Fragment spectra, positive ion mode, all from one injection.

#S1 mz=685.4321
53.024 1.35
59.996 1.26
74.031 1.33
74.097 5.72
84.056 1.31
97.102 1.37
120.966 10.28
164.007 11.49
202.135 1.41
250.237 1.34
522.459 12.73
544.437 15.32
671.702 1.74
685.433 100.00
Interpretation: Reads as siloxane background ion. This scan alone may not settle the call. tR 1497 s.

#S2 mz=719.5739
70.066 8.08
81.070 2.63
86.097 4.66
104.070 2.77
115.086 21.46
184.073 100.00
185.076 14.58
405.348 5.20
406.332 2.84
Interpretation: Probably PC O-32:1, C40H80NO7P, as [M+H]+. The selected precursor is its M+1 isotope peak. tR 1507 s.

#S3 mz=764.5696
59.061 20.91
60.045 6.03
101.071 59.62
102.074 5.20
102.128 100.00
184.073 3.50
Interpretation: Low-mass fragments fit 102.128 C6H16N+, 101.071 C4H9N2O+, 60.045 C2H6NO+, 59.061 C2H7N2+. tR 1509 s.

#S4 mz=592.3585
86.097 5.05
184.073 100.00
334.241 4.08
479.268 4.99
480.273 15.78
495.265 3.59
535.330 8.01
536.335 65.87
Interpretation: Tentatively the lipid PS 23:0 (C29H56NO10P, [M+H-H2O]+). tR 1508 s.
Annotated peaks: m/z 536.335 C26H51NO8P+ (loss of C3H4O); m/z 480.273 C22H43NO8P+; m/z 184.073 C5H15NO4P+; m/z 86.097 C5H12N+

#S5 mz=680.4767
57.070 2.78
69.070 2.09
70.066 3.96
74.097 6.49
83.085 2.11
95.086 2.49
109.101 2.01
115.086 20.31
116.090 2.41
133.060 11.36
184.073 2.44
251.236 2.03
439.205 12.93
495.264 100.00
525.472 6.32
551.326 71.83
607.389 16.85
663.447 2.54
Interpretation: Tentative composition C42H67NO4P+. Another ion of the same compound would help confirm this. tR 1503 s.
Annotated peaks: m/z 607.389 C38H56O4P+ (loss of C4H11N); m/z 551.326 C34H48O4P+; m/z 495.264 C30H40O4P+; m/z 439.205 C26H32O4P+

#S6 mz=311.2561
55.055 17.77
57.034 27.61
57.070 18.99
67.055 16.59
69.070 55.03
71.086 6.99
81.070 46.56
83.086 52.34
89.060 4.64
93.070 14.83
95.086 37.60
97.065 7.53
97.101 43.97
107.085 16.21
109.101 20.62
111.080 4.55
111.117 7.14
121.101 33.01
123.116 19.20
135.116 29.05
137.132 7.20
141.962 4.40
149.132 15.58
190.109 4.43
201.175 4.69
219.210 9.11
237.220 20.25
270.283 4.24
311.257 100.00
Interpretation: Tentatively the lipid MG 16:1 (C19H36O4, [M+H-H2O]+). tR 1502 s.
Annotated peaks: m/z 311.257 C19H35O3+ (precursor); m/z 219.210 C16H27+ (loss of C3H8O3); m/z 149.132 C11H17+; m/z 137.132 C10H17+; m/z 135.116 C10H15+; m/z 123.116 C9H15+; m/z 121.101 C9H13+; m/z 111.117 C8H15+; m/z 111.080 C7H11O+; m/z 109.101 C8H13+; m/z 107.085 C8H11+; m/z 97.101 C7H13+; m/z 97.065 C6H9O+; m/z 95.086 C7H11+; m/z 93.070 C7H9+; m/z 83.086 C6H11+; m/z 81.070 C6H9+; m/z 71.086 C5H11+; m/z 69.070 C5H9+; m/z 67.055 C5H7+; m/z 57.070 C4H9+; m/z 57.034 C3H5O+; m/z 55.055 C4H7+

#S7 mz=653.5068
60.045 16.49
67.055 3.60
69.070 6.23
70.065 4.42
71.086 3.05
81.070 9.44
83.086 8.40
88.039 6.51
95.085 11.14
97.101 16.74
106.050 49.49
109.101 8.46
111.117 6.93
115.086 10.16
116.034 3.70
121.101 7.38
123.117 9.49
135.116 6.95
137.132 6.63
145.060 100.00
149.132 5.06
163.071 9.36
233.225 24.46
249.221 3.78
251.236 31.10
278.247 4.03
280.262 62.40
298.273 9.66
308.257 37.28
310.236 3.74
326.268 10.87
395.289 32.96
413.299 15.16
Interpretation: Tentatively CCCCCC=CCCCCCCCC(=O)OC(CCCCCCCC)CCCCCCCC(=O)NCC(=O)NC(CO)C(=O)O or a related isomer (C37H68N2O7, [M+H]+). Class: Carboxylic acids and derivatives. tR 1500 s.
Annotated peaks: m/z 395.289 C22H39N2O4+; m/z 326.268 C19H36NO3+; m/z 308.257 C19H34NO2+; m/z 298.273 C18H36NO2+; m/z 280.262 C18H34NO+; m/z 278.247 C18H32NO+; m/z 251.236 C17H31O+; m/z 233.225 C17H29+; m/z 163.071 C5H11N2O4+; m/z 149.132 C11H17+; m/z 145.060 C5H9N2O3+; m/z 137.132 C10H17+; m/z 135.116 C10H15+; m/z 123.117 C9H15+; m/z 121.101 C9H13+; m/z 115.086 C5H11N2O+; m/z 111.117 C8H15+; m/z 109.101 C8H13+; m/z 106.050 C3H8NO3+; m/z 97.101 C7H13+; m/z 95.085 C7H11+; m/z 88.039 C3H6NO2+; m/z 83.086 C6H11+; m/z 81.070 C6H9+; m/z 70.065 C4H8N+; m/z 69.070 C5H9+; m/z 60.045 C2H6NO+
Ranked candidates for C37H68N2O7 [M+H]+: CC(C)CCCCCCCC=CCCC(=O)OC(CCCCCCCCCCCC(C)C)CC(=O)NCC(=O)NC(CO)C(=O)O: 30%; CCCCCC=CCCCCCCCC(=O)OC(CCCCCCCC)CCCCCCCC(=O)NCC(=O)NC(CO)C(=O)O: 8%; other: 62%

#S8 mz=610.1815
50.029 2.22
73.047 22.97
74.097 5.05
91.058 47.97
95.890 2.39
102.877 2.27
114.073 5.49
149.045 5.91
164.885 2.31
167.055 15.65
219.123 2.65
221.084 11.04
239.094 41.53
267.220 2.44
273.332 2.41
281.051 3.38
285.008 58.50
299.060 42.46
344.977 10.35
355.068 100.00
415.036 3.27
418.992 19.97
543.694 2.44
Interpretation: Reads as siloxane background ion. tR 1494 s.

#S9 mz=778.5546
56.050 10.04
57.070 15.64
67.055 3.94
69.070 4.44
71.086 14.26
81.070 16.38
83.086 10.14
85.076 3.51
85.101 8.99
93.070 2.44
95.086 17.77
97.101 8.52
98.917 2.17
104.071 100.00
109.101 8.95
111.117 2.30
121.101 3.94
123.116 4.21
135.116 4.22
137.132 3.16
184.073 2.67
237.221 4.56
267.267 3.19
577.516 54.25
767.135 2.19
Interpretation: Tentative composition C41H81NO10P+. tR 1500 s.
Annotated peaks: m/z 237.221 C16H29O+; m/z 135.116 C10H15+; m/z 123.116 C9H15+; m/z 109.101 C8H13+; m/z 104.071 C4H10NO2+; m/z 97.101 C7H13+; m/z 95.086 C7H11+; m/z 85.101 C6H13+; m/z 83.086 C6H11+; m/z 81.070 C6H9+; m/z 71.086 C5H11+; m/z 69.070 C5H9+; m/z 57.070 C4H9+; m/z 56.050 C3H6N+
Ranked candidates for C41H80NO10P [M+H]+: CCCCCCCCC=CCCCCCCCC(=O)OC(COC(=O)CCCCCCCCCCCCCCC)COP(=O)(O)OCC(N)(CO)CO: 18%; CCCCCCCCC=CCCCCCCCC(=O)OCC(COP(=O)(O)OCC(N)(CO)CO)OC(=O)CCCCCCCCCCCCCCC: 7%; other: 75%

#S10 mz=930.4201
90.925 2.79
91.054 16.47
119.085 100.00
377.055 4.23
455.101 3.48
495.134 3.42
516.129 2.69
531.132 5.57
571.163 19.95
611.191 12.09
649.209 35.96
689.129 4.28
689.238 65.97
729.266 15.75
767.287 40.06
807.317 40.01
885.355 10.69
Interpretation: Low-mass fragments fit 119.085 C9H11+, 91.054 C7H7+. Commonly read as 91.054 (benzyl or tropylium), though other structures fit. tR 1491 s.

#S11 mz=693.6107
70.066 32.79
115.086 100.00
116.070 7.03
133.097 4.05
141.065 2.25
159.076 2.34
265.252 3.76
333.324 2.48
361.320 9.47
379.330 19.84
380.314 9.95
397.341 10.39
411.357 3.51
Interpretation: C42H81N2O5+; most likely C42H80N2O5 as [M+H]+. No structure assigned. tR 1496 s.
Annotated peaks: m/z 397.341 C23H45N2O3+; m/z 380.314 C23H42NO3+; m/z 379.330 C23H43N2O2+; m/z 361.320 C23H41N2O+; m/z 133.097 C5H13N2O2+; m/z 116.070 C5H10NO2+; m/z 115.086 C5H11N2O+; m/z 70.066 C4H8N+
Ranked candidates for C42H80N2O5 [M+H]+: CCCCCCCCCCCCCCCC(CC(=O)NC(CCCN)C(=O)O)OC(=O)CCCCCCCCCC1CC1CCCCCC: 24%; CCCCCCCCCC=CCCCCCCCC(=O)OC(CCCCCCCCC)CCCCCCCC(=O)NC(CCCN)C(=O)O: 3%; CCCCCCCCC=CCCCCCCCCC(=O)OC(CCCCCCCCCCCCCCC)CC(=O)NC(CCCN)C(=O)O (in silico): 3%; other: 70%

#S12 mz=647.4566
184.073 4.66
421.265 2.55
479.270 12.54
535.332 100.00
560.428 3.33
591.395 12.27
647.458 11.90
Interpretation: Likely Irgafos 168, CC(C)(C)c1ccc(OP(Oc2ccc(C(C)(C)C)cc2C(C)(C)C)Oc2ccc(C(C)(C)C)cc2C(C)(C)C)c(C(C)(C)C)c1 (C42H63O3P, [M+H]+). Class: Benzene and substituted derivatives. tR 1509 s.
Annotated peaks: m/z 647.458 C42H64O3P+ (precursor); m/z 591.395 C38H56O3P+ (loss of C4H8); m/z 535.332 C34H48O3P+; m/z 479.270 C30H40O3P+
Ranked candidates for C42H63O3P [M+H]+: Irgafos 168, CC(C)(C)c1ccc(OP(Oc2ccc(C(C)(C)C)cc2C(C)(C)C)Oc2ccc(C(C)(C)C)cc2C(C)(C)C)c(C(C)(C)C)c1: 83%; other: 17%

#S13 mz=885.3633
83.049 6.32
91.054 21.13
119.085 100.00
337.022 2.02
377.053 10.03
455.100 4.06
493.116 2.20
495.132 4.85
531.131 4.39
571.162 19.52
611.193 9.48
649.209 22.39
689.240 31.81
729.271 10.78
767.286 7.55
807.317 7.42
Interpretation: [M+H]+ of C53H58O8P2; best candidate, uncertain: CC(C)(c1ccccc1)c1ccc(OP2(=O)OCC3(CO2)COP(=O)(Oc2ccc(C(C)(C)c4ccccc4)cc2C(C)(C)c2ccccc2)OC3)c(C(C)(C)c2ccccc2)c1. tR 1498 s.
Annotated peaks: m/z 807.317 C47H53O8P2+ (loss of C6H6); m/z 729.271 C41H47O8P2+; m/z 689.240 C38H43O8P2+; m/z 649.209 C35H39O8P2+; m/z 611.193 C32H37O8P2+; m/z 571.162 C29H33O8P2+; m/z 531.131 C26H29O8P2+; m/z 495.132 C23H29O8P2+; m/z 377.053 C14H19O8P2+; m/z 119.085 C9H11+; m/z 91.054 C7H7+; m/z 83.049 C5H7O+
Ranked candidates for C53H58O8P2 [M+H]+: CC(C)(c1ccccc1)c1ccc(OP2(=O)OCC3(CO2)COP(=O)(Oc2ccc(C(C)(C)c4ccccc4)cc2C(C)(C)c2ccccc2)OC3)c(C(C)(C)c2ccccc2)c1: 58%; other: 42%

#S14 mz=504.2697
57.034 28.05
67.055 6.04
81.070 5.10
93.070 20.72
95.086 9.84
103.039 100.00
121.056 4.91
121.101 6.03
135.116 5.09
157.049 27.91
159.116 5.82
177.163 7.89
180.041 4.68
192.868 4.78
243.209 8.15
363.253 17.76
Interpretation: Tentative composition C24H43NO8P+. tR 1509 s.
Annotated peaks: m/z 363.253 C22H35O4+; m/z 177.163 C13H21+; m/z 159.116 C12H15+; m/z 157.049 C7H9O4+; m/z 135.116 C10H15+; m/z 121.101 C9H13+; m/z 103.039 C4H7O3+; m/z 95.086 C7H11+; m/z 93.070 C7H9+; m/z 81.070 C6H9+; m/z 67.055 C5H7+; m/z 57.034 C3H5O+

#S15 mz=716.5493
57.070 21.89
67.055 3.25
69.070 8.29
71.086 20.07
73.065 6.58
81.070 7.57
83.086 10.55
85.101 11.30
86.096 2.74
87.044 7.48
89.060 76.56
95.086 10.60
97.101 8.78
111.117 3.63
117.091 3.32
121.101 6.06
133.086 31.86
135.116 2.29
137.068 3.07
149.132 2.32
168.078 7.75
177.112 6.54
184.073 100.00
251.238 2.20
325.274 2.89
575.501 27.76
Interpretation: Low-mass fragments fit 121.101 C9H13+, 97.101 C7H13+, 95.086 C7H11+, 89.060 C4H9O2+, 87.044 C4H7O2+, 85.101 C6H13+, 83.086 C6H11+, 81.070 C6H9+, 73.065 C4H9O+, 71.086 C5H11+, 69.070 C5H9+, 57.070 C4H9+. Commonly read as 89.060 (polyethylene glycol unit), though other structures fit. tR 1495 s.

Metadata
Organism: Polaribacter dokdonensis
Instrument: Q Exactive Plus
Preparation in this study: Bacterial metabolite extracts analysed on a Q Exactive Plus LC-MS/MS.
Material: bacterial metabolite extract
Setting: Wadden Sea isolate
Data set: microbeMASST submission MPI Bremen
